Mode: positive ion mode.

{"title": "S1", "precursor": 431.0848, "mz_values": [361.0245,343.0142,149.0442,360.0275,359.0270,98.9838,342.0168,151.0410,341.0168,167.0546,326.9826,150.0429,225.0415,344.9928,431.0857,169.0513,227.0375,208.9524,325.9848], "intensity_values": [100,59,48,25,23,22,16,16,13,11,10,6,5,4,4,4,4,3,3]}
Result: Reads as metal adduct ion. (p = 0.54). Retention 45.0 min.

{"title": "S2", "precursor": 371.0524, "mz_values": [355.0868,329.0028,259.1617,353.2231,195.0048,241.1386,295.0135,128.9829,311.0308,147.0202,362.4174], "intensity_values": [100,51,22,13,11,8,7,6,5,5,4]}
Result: Reads as metal adduct ion. A better scan would help confirm this. (p = 0.76). Retention 47.8 min.

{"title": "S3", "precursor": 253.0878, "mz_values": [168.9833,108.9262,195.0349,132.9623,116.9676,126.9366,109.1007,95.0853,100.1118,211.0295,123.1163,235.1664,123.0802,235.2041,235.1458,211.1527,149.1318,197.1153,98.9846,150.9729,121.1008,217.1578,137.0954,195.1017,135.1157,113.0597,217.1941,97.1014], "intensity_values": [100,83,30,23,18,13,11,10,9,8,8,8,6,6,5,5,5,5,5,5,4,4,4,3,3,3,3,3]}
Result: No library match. Formula: undetermined. Small ions: 149.1318 C11H17+, 123.1163 C9H15+, 123.0802 C8H11O+, 109.1007 C8H13+, 95.0853 C7H11+. Retention 48.2 min.

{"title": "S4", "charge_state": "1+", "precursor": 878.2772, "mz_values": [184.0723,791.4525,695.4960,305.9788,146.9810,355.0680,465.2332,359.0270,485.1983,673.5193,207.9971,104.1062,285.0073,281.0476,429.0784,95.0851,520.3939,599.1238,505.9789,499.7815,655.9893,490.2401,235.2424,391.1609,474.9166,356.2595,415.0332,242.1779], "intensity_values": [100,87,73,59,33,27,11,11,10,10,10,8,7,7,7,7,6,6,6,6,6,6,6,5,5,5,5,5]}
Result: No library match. Formula: undetermined. Small ions: 104.1062 C5H14NO+, 95.0851 C7H11+. Retention 46.6 min.

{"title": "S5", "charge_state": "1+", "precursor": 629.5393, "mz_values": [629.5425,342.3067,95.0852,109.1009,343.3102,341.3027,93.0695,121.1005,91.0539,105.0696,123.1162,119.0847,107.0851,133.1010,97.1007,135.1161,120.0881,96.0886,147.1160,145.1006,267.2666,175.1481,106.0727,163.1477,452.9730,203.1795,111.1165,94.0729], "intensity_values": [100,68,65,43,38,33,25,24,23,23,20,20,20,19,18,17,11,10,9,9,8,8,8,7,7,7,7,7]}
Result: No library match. Formula: undetermined. Small ions: 163.1477 C12H19+, 147.1160 C11H15+, 145.1006 C11H13+, 135.1161 C10H15+, 133.1010 C10H13+, 123.1162 C9H15+, 121.1005 C9H13+, 119.0847 C9H11+, 111.1165 C8H15+, 109.1009 C8H13+, 107.0851 C8H11+, 105.0696 C8H9+, 97.1007 C7H13+, 95.0852 C7H11+, 93.0695 C7H9+, 91.0539 C7H7+. Retention 46.0 min.

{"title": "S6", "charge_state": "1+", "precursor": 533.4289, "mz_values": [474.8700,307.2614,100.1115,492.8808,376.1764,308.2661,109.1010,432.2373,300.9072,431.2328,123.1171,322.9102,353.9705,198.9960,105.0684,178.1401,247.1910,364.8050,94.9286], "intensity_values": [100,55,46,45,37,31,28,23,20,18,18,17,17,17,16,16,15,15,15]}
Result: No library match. Formula: undetermined. Small ions: 123.1171 C9H15+, 109.1010 C8H13+, 100.1115 C6H14N+. Retention 45.9 min.

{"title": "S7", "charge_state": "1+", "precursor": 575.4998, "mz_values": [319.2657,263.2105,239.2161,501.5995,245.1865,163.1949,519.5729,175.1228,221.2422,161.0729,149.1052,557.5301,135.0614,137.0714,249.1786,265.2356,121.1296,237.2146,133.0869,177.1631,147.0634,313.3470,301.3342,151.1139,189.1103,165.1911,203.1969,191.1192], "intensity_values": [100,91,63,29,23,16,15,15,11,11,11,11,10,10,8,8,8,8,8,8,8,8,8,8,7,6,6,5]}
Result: Composition C37H67O4+; not identified further. A better scan would help confirm this. Retention 50.8 min.

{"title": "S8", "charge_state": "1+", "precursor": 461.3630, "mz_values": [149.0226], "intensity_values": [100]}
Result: [M+H]+ of C29H48O4; a weak lead is 1-O-decyl 2-O-(9-methyldecyl) benzene-1,2-dicarboxylate, CCCCCCCCCCOC(=O)c1ccccc1C(=O)OCCCCCCCCC(C)C or something close to it. (p = 0.52). Retention 50.5 min.
Structure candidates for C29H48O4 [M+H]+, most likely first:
  1-O-decyl 2-O-undecyl benzene-1,2-dicarboxylate, CCCCCCCCCCCOC(=O)c1ccccc1C(=O)OCCCCCCCCCC (0.25)
  CCCCCCCCCCCCCCOC(=O)c1ccccc1C(=O)OC(C(C)C)C(C)C (0.04)
  2-O-heptan-2-yl 1-O-tetradecyl benzene-1,2-dicarboxylate, CCCCCCCCCCCCCCOC(=O)c1ccccc1C(=O)OC(C)CCCCC (0.03)
  1-O-decyl 2-O-(9-methyldecyl) benzene-1,2-dicarboxylate, CCCCCCCCCCOC(=O)c1ccccc1C(=O)OCCCCCCCCC(C)C (0.03)
  not listed (0.65)
Peaks:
  149.0226 = C8H5O3+

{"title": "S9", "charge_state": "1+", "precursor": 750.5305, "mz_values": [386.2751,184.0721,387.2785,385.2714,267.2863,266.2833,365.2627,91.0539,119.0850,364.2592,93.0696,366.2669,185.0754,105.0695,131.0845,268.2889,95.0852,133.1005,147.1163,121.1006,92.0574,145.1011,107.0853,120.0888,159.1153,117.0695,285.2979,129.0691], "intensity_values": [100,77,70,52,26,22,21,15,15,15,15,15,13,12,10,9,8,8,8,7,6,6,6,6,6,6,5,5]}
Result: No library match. Formula: undetermined. Small ions: 147.1163 C11H15+, 145.1011 C11H13+, 133.1005 C10H13+, 131.0845 C10H11+, 121.1006 C9H13+, 119.0850 C9H11+, 117.0695 C9H9+, 107.0853 C8H11+, 105.0695 C8H9+, 95.0852 C7H11+, 93.0696 C7H9+, 91.0539 C7H7+. Retention 51.4 min.

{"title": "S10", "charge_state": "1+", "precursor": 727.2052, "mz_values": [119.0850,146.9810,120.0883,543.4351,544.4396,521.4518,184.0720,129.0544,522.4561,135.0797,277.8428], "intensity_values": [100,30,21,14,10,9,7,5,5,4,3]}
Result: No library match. Formula: undetermined. Small ions: 129.0544 C6H9O3+, 119.0850 C9H11+. Retention 45.5 min.

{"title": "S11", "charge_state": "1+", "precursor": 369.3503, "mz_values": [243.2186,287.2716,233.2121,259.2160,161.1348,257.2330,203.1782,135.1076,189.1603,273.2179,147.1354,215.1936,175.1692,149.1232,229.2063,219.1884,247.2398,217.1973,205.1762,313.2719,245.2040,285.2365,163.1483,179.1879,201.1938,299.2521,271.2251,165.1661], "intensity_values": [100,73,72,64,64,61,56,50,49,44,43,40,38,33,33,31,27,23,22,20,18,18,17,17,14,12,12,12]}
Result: Composition C27H45+; not identified further. A better scan would help confirm this. Some main peaks are unassigned, so the spectrum may be mixed. Retention 46.9 min.

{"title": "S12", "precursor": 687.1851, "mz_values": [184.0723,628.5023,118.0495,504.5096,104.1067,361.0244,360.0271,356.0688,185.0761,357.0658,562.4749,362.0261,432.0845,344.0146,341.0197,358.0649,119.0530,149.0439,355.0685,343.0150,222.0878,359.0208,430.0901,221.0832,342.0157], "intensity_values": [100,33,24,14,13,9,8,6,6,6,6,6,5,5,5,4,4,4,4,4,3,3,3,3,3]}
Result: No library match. Formula: undetermined. Small ions: 118.0495 C4H8NO3+, 104.1067 C5H14NO+. Retention 49.4 min.

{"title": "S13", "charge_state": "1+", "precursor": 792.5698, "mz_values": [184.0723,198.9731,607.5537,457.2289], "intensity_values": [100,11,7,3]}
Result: C42H83NO10P+; most likely C42H82NO10P as [M+H]+. No structure assigned. (p = 0.78). Retention 45.1 min.
Peaks:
  184.0723 = C5H15NO4P+

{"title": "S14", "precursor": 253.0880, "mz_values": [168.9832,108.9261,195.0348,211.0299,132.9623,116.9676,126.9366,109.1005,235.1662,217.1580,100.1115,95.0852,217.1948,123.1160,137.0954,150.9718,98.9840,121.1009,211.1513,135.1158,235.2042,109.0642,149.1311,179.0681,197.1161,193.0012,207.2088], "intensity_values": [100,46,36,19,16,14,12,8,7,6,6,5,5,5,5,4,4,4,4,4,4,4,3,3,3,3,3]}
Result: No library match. Formula: undetermined. Small ions: 109.1005 C8H13+. Retention 45.9 min.

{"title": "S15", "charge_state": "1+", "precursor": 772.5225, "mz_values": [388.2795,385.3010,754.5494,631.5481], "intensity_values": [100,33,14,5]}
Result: Composition C45H75NO7P+; not identified further. A better scan would help confirm this. Retention 48.3 min.

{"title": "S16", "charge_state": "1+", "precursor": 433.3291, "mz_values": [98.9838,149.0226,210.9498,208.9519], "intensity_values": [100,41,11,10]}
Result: Best ion formula, uncertain: C27H45O4+. Some main peaks are unassigned, so the spectrum may be mixed. Retention 45.5 min.

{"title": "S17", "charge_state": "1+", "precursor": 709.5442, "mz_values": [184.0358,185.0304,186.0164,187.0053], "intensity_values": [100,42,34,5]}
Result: Best ion formula, uncertain: C37H78N2O8P+. (p = 0.66). Retention 48.3 min.
Peaks:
  184.0358 = C4H11NO5P+
  185.0304 = C7H7NO5+•
  186.0164 = C3H9NO6P+

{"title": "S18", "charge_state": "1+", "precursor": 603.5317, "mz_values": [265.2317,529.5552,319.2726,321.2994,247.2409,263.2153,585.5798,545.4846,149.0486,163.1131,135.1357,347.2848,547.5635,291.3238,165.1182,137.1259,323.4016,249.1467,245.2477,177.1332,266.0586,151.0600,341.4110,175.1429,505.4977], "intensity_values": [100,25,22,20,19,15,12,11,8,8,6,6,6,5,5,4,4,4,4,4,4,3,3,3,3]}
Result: Composition C39H71O4+; not identified further. A better scan would help confirm this. Some main peaks are unassigned, so the spectrum may be mixed. Retention 44.9 min.

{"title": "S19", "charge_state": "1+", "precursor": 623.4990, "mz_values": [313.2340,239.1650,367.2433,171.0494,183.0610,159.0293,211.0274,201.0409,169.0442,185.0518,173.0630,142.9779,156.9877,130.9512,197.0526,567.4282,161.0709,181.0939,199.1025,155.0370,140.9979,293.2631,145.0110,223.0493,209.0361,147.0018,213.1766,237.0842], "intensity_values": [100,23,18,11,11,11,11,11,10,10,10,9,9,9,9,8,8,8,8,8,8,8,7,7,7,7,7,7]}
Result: Composition C41H67O4+; not identified further. A better scan would help confirm this. Some main peaks are unassigned, so the spectrum may be mixed. Retention 49.1 min.

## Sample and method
Source: Mus musculus
Mass spectrometer: LTQ Orbitrap Velos Pro
Preparation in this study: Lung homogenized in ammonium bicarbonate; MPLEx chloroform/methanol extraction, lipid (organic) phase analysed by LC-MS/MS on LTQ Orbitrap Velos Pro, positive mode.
Material: lung
Method: lipidomics LC-MS/MS positive mode, LTQ Orbitrap Velos Pro
Time: 2 days
Project: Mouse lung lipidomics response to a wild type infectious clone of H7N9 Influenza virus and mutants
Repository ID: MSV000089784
